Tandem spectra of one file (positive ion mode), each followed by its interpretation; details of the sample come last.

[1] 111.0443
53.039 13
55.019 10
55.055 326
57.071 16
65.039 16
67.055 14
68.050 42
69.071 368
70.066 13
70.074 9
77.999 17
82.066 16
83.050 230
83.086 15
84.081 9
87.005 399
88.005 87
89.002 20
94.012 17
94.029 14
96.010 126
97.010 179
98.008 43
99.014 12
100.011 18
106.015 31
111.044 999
Likely formula C6H6O2 ([M+H]+, ion C6H7O2+). The spectrum may be mixed. Elutes at 758 s. Collision energy 30.

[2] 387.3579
60.045 23 [C2H6NO+]
60.082 401 [C3H10N+]
69.071 55 [C5H9+]
74.061 41 [C3H8NO+]
74.097 32 [C4H12N+]
81.070 27 [C6H9+]
83.086 26 [C6H11+]
84.045 29 [C4H6NO+]
86.061 35 [C4H8NO+]
93.070 23 [C7H9+]
95.086 40 [C7H11+]
102.055 252 [C4H8NO2+]
109.102 78 [C8H13+]
121.101 26 [C9H13+]
123.117 26 [C9H15+]
126.022 67
145.050 110
249.164 30
250.253 30
251.179 221
252.184 25
253.195 25
263.180 31
270.279 215 [C17H36NO+]
277.192 29
280.264 43
284.172 53
285.176 94
286.179 23
292.264 28 [C19H34NO+ (C3H13NO2 lost)]
303.211 36
310.274 150 [C19H36NO2+ (C3H11NO lost)]
317.227 37
328.285 182 [C19H38NO3+ (C3H9N lost)]
341.238 41
387.358 999 [C22H47N2O3+ (precursor)]
Ion formula probably C22H47N2O3+. Elutes at 759 s. Collision energy 30.

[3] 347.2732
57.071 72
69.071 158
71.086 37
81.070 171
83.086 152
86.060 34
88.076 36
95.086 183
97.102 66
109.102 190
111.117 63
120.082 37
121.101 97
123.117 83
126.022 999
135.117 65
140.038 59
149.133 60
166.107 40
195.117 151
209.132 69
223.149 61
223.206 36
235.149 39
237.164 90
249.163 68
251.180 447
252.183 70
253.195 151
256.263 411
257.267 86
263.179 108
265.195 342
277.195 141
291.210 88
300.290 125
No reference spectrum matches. No confident formula. Small ions: 149.133 C11H17+, 135.117 C10H15+, 123.117 C9H15+, 121.101 C9H13+, 111.117 C8H15+, 109.102 C8H13+, 97.102 C7H13+, 95.086 C7H11+, 83.086 C6H11+, 81.070 C6H9+, 69.071 C5H9+. Elutes at 759 s. Collision energy 30.

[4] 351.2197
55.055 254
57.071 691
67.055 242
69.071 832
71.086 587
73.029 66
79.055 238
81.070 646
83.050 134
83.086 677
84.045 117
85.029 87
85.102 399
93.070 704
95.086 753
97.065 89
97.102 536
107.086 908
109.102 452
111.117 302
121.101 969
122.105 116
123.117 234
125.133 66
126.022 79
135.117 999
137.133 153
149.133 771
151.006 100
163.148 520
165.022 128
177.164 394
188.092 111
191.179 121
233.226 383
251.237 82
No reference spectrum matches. Tentative formulas, best first: C20H32ClN2O+ 0.12. Small ions: 163.148 C12H19+, 149.133 C11H17+, 137.133 C10H17+, 135.117 C10H15+, 125.133 C9H17+, 123.117 C9H15+, 121.101 C9H13+, 111.117 C8H15+, 109.102 C8H13+, 107.086 C8H11+, 97.102 C7H13+, 97.065 C6H9O+, 95.086 C7H11+, 93.070 C7H9+, 85.102 C6H13+, 85.029 C4H5O2+, 84.045 C4H6NO+, 83.086 C6H11+, 83.050 C5H7O+, 81.070 C6H9+, 79.055 C6H7+, 73.029 C3H5O2+, 71.086 C5H11+, 69.071 C5H9+, 67.055 C5H7+. Elutes at 762 s. Collision energy 30.

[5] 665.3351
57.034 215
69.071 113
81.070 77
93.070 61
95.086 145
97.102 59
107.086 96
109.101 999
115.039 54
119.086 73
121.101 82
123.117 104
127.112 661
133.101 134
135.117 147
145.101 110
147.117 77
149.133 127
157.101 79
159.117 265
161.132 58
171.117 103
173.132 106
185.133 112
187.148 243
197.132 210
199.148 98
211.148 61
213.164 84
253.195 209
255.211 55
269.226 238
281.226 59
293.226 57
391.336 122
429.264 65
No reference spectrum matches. Tentative formulas, best first: C31H53O15+ 0.31; C35H53O10S+ 0.12. Small ions: 173.132 C13H17+, 171.117 C13H15+, 161.132 C12H17+, 159.117 C12H15+, 157.101 C12H13+, 149.133 C11H17+, 147.117 C11H15+, 145.101 C11H13+, 135.117 C10H15+, 133.101 C10H13+, 127.112 C8H15O+, 123.117 C9H15+, 121.101 C9H13+, 119.086 C9H11+, 115.039 C5H7O3+, 109.101 C8H13+, 107.086 C8H11+, 97.102 C7H13+, 95.086 C7H11+, 93.070 C7H9+, 81.070 C6H9+, 69.071 C5H9+. Elutes at 764 s. Collision energy 30.

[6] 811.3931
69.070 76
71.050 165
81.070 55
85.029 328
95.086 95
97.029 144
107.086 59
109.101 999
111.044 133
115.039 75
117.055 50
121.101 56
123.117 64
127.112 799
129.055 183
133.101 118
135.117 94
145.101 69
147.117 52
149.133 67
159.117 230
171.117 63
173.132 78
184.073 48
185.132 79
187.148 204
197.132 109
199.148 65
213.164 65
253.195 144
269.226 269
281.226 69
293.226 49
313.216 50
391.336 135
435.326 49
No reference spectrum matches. No confident formula. Small ions: 173.132 C13H17+, 171.117 C13H15+, 159.117 C12H15+, 149.133 C11H17+, 147.117 C11H15+, 145.101 C11H13+, 135.117 C10H15+, 133.101 C10H13+, 129.055 C6H9O3+, 127.112 C8H15O+, 123.117 C9H15+, 121.101 C9H13+, 117.055 C5H9O3+, 115.039 C5H7O3+, 111.044 C6H7O2+, 109.101 C8H13+, 107.086 C8H11+, 97.029 C5H5O2+, 95.086 C7H11+, 85.029 C4H5O2+, 81.070 C6H9+, 71.050 C4H7O+, 69.070 C5H9+. Elutes at 764 s. Collision energy 30.

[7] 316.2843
57.071 54 [C4H9+]
60.045 999 [C2H6NO+]
67.055 65 [C5H7+]
69.070 56 [C5H9+]
71.086 52 [C5H11+]
73.029 48 [C3H5O2+]
79.055 44 [C6H7+]
81.070 127 [C6H9+]
83.086 47 [C6H11+]
88.076 81 [C4H10NO+]
91.055 87 [C7H7+]
93.070 87 [C7H9+]
95.086 105 [C7H11+]
105.070 161 [C8H9+]
106.087 38
107.086 52 [C8H11+]
109.065 56 [C7H9O+]
109.101 54 [C8H13+]
119.086 135 [C9H11+]
121.101 52 [C9H13+]
133.101 73 [C10H13+]
134.081 78 [C5H12NO3+]
135.117 39
137.060 79
145.101 64 [C11H13+]
147.117 727 [C11H15+]
161.132 81 [C12H17+]
171.117 74
185.133 39
189.127 82
262.253 42 [C18H32N+ (3 H2O lost)]
270.279 37
280.264 181 [C18H34NO+ (2 H2O lost)]
298.274 135 [C18H36NO2+ (H2O lost)]
299.201 117
316.285 466 [C18H38NO3+ (precursor)]
Likely formula C18H37NO3 ([M+H]+, ion C18H38NO3+). Elutes at 765 s. Collision energy 30.

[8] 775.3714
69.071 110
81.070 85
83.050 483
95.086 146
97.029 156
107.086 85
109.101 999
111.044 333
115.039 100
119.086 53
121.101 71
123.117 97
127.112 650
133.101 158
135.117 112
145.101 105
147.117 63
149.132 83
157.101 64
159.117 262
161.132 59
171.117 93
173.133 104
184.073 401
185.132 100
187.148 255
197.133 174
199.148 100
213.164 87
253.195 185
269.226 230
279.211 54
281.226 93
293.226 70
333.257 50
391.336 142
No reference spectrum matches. No confident formula. Small ions: 173.133 C13H17+, 171.117 C13H15+, 161.132 C12H17+, 159.117 C12H15+, 157.101 C12H13+, 149.132 C11H17+, 147.117 C11H15+, 145.101 C11H13+, 135.117 C10H15+, 133.101 C10H13+, 127.112 C8H15O+, 123.117 C9H15+, 121.101 C9H13+, 119.086 C9H11+, 115.039 C5H7O3+, 111.044 C6H7O2+, 109.101 C8H13+, 107.086 C8H11+, 97.029 C5H5O2+, 95.086 C7H11+, 83.050 C5H7O+, 81.070 C6H9+, 69.071 C5H9+. Elutes at 765 s. Collision energy 30.

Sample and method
Sample origin: Mus musculus
MS platform: Thermo Q Exactive Orbitrap
Material: kidney
Time: day 21 after surgery
Treatment: sham surgery
Method: positive mode
Strain: C57BL/6
Run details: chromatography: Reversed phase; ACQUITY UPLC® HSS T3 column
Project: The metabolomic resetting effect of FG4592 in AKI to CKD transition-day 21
